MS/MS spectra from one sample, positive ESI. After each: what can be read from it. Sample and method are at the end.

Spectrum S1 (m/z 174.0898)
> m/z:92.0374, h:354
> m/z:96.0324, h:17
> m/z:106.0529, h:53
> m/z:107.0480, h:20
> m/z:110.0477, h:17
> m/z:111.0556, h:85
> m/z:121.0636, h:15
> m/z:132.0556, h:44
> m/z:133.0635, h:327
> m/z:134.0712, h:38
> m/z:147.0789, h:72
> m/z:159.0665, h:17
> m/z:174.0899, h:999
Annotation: Losses from the precursor: HCN to 147.0789. Fragments with one fitting formula: 134.0712 C7H8N3+, 132.0556 C7H6N3+. Observed at 11.3 min.

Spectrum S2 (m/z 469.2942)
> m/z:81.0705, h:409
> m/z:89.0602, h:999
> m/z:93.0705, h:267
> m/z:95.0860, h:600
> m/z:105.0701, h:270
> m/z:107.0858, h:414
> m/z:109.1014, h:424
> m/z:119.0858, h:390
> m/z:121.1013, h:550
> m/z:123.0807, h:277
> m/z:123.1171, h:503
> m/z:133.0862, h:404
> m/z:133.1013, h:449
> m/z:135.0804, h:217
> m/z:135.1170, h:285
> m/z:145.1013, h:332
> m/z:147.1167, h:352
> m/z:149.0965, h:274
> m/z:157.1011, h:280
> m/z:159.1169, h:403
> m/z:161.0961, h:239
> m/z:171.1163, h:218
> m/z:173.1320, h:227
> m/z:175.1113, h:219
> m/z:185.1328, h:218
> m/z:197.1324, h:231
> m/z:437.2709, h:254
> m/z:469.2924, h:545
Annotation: Fragments with one fitting formula: 123.1171 C9H15+, 109.1014 C8H13+, 107.0858 C8H11+, 95.0860 C7H11+, 89.0602 C4H9O2+. Observed at 10.9 min.

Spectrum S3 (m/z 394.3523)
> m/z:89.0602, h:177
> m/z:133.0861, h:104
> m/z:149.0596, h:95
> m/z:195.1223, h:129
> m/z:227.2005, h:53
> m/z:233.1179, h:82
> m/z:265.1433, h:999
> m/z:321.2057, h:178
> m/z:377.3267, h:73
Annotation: Fragment formulas: 377.3267 C21H45O5+, 195.1223 C8H19O5+. Ion C21H48NO5+, likely [M+NH4]+ of C21H44O5; structure open. Much of the strong signal is not assigned to this ion. Observed at 11.1 min.

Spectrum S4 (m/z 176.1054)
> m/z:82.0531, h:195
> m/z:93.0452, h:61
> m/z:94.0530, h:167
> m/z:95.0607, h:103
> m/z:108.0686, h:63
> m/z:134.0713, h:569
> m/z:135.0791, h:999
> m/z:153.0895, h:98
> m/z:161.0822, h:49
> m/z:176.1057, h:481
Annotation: Fragments with one fitting formula: 134.0713 C7H8N3+. Observed at 11.4 min.

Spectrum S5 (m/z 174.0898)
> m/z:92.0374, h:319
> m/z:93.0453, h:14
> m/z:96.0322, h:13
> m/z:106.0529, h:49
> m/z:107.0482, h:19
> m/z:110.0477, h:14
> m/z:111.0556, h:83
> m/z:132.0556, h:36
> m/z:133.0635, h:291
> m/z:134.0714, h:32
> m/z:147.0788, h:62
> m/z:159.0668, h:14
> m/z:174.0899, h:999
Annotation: Losses from the precursor: HCN to 147.0788. Fragments with one fitting formula: 134.0714 C7H8N3+, 132.0556 C7H6N3+. Observed at 11.4 min.

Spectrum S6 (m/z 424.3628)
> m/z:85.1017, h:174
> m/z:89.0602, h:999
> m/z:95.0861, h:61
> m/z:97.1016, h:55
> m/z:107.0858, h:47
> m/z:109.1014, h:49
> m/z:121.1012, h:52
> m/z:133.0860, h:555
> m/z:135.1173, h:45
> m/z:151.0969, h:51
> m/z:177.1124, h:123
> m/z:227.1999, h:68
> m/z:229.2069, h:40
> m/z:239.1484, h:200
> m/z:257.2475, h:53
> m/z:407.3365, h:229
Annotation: [M+NH4]+ of C22H46O6; probably Laureth-5, CCCCCCCCCCCCOCCOCCOCCOCCOCCO or a near isomer. Observed at 10.9 min.
Candidates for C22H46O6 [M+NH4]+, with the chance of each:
Laureth-5, CCCCCCCCCCCCOCCOCCOCCOCCOCCO, p=0.79
none of these, p=0.21

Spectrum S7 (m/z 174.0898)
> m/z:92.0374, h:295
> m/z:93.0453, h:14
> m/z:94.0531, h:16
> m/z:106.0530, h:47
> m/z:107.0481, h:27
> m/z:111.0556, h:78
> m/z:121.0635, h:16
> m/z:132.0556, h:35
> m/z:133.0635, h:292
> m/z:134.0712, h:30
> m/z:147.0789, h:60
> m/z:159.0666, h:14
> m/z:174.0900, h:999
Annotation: Losses from the precursor: HCN to 147.0789. Fragments with one fitting formula: 134.0712 C7H8N3+, 132.0556 C7H6N3+. Observed at 11.7 min.

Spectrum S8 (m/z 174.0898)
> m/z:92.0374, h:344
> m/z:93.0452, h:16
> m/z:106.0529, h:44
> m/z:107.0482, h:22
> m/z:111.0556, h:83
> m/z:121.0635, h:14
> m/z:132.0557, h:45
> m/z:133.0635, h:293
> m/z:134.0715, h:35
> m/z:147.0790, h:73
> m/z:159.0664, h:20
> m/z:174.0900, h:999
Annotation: Losses from the precursor: HCN to 147.0790. Fragments with one fitting formula: 134.0715 C7H8N3+, 132.0557 C7H6N3+. Observed at 11.8 min.

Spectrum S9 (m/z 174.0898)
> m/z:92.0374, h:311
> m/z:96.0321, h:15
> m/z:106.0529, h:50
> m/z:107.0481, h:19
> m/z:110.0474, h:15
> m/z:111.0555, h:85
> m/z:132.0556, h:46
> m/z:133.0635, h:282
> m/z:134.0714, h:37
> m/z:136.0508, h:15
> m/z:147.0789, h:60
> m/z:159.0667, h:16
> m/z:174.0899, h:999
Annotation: Losses from the precursor: HCN to 147.0789. Fragments with one fitting formula: 159.0667 C8H7N4+, 134.0714 C7H8N3+, 132.0556 C7H6N3+. Observed at 11.2 min.

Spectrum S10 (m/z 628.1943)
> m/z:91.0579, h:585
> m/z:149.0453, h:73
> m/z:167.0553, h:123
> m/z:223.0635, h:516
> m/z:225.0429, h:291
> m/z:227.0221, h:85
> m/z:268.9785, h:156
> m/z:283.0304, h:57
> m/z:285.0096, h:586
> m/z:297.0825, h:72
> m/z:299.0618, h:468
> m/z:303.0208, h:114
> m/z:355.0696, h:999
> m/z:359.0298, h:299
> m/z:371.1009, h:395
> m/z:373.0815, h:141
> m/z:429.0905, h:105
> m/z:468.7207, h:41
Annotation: Likely siloxane background ion. Observed at 11.5 min.

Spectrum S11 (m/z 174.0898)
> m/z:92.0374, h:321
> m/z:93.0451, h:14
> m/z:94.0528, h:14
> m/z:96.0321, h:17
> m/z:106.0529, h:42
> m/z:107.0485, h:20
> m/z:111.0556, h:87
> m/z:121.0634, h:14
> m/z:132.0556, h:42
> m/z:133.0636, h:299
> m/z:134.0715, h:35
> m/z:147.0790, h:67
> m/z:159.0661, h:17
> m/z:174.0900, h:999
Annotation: Losses from the precursor: HCN to 147.0790. Fragments with one fitting formula: 134.0715 C7H8N3+, 132.0556 C7H6N3+. Observed at 11.1 min.

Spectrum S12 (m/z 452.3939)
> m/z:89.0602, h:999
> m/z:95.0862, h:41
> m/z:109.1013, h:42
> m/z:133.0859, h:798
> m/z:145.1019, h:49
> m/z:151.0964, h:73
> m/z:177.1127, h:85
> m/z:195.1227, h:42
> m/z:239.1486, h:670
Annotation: Fragment formulas: 239.1486 C10H23O6+, 151.0964 C6H15O4+. [M+NH4]+ of C24H50O6; probably CCCCCCCCCCCCCCOCCOCCOCCOCCOCCO or a near isomer. Likely class: Organooxygen compounds. Observed at 11.2 min.
Candidates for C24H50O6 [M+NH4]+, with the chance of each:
CCCCCCCCCCCCCCOCCOCCOCCOCCOCCO, p=0.73
none of these, p=0.27

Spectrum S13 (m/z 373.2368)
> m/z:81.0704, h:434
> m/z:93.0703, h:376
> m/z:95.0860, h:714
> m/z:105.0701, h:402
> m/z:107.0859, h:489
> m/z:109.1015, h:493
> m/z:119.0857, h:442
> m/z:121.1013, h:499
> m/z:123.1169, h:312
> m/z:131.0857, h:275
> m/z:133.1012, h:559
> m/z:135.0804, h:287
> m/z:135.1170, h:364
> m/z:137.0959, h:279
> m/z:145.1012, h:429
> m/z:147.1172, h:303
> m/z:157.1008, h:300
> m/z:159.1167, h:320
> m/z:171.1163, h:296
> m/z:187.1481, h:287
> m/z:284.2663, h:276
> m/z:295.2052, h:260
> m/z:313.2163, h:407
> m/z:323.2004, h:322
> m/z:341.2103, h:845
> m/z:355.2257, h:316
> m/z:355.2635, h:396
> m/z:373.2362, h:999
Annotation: Fragments: 313.2163 C21H29O2+, 119.0857 C9H11+, 109.1015 C8H13+, 107.0859 C8H11+, 95.0860 C7H11+, 81.0704 C6H9+. Ion C23H33O4+, likely [M+H]+ of C23H32O4; structure open. Observed at 10.8 min.

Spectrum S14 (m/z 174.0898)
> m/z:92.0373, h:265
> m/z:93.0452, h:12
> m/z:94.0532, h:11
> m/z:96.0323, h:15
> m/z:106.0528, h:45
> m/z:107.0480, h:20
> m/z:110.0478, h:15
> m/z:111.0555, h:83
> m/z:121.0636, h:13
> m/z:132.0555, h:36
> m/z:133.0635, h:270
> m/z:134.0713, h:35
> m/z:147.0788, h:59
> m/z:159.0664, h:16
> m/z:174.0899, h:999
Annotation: Losses from the precursor: HCN to 147.0788. Fragments with one fitting formula: 134.0713 C7H8N3+, 132.0555 C7H6N3+. Observed at 11.6 min.

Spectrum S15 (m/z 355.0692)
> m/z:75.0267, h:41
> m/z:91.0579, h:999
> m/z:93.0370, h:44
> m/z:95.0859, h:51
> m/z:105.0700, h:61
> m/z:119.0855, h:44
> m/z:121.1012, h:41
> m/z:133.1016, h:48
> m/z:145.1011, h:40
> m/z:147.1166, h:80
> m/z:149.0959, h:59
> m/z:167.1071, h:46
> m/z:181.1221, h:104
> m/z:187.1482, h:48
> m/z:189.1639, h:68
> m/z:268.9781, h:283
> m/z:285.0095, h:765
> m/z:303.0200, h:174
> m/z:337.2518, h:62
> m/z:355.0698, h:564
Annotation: Fragments with one fitting formula: 147.1166 C11H15+, 105.0700 C8H9+, 95.0859 C7H11+. Observed at 11.5 min.

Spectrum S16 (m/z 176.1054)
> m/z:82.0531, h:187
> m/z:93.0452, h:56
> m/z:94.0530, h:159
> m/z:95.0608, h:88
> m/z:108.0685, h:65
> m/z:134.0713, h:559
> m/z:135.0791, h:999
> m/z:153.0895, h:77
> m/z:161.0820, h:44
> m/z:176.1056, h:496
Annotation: Fragments with one fitting formula: 134.0713 C7H8N3+. Observed at 11.2 min.

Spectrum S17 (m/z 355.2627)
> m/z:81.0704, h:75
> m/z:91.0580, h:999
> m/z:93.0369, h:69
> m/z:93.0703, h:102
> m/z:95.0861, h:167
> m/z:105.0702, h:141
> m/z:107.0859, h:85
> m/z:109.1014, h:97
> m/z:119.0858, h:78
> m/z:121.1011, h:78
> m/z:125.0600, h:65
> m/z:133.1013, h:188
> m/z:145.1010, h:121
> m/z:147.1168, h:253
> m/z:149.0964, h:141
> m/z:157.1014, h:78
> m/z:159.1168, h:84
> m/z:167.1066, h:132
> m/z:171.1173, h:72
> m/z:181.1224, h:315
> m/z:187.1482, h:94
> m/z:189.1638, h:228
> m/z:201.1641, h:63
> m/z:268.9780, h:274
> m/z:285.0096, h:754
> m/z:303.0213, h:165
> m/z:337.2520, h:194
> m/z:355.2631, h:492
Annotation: Assigned ions: 189.1638 C14H21+, 181.1224 C11H17O2+, 147.1168 C11H15+. Ion formula probably C24H35O2+. Observed at 11.4 min.

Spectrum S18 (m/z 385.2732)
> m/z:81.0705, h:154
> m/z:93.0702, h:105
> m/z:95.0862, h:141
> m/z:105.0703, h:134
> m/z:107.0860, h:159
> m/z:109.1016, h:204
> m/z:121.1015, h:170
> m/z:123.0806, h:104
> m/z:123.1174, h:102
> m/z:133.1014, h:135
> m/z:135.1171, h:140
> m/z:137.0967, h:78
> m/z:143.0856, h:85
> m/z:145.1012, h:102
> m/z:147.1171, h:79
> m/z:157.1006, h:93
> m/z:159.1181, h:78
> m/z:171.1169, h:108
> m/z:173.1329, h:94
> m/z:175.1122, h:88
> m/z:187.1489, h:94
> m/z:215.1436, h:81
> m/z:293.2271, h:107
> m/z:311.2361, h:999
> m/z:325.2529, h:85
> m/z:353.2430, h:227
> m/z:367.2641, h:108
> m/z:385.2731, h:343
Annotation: Assigned ions: 109.1016 C8H13+, 107.0860 C8H11+. The ion is C25H37O3+. Observed at 11.3 min.

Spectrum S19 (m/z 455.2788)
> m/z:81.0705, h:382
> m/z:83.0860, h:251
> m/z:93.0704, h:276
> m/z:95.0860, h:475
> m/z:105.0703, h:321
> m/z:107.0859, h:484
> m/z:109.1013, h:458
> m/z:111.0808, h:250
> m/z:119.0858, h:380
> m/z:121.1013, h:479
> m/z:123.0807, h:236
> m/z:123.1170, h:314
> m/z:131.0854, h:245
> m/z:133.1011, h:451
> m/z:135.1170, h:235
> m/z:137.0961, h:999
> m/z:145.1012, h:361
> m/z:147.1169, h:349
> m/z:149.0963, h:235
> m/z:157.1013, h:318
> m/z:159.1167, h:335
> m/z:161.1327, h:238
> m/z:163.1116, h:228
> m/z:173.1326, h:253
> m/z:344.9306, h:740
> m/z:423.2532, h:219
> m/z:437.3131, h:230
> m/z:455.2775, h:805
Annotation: Losses from the precursor: CH4O to 423.2532. Fragments with one fitting formula: 137.0961 C9H13O+, 109.1013 C8H13+, 107.0859 C8H11+, 95.0860 C7H11+, 81.0705 C6H9+. Observed at 10.7 min.

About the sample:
Source given for the study: environmental samples
Acquired on: Q Exactive
Preparation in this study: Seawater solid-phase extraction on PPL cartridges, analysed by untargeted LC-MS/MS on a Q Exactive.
Material: coastal sea water DOM
Extract: PPL solid-phase extraction
Title: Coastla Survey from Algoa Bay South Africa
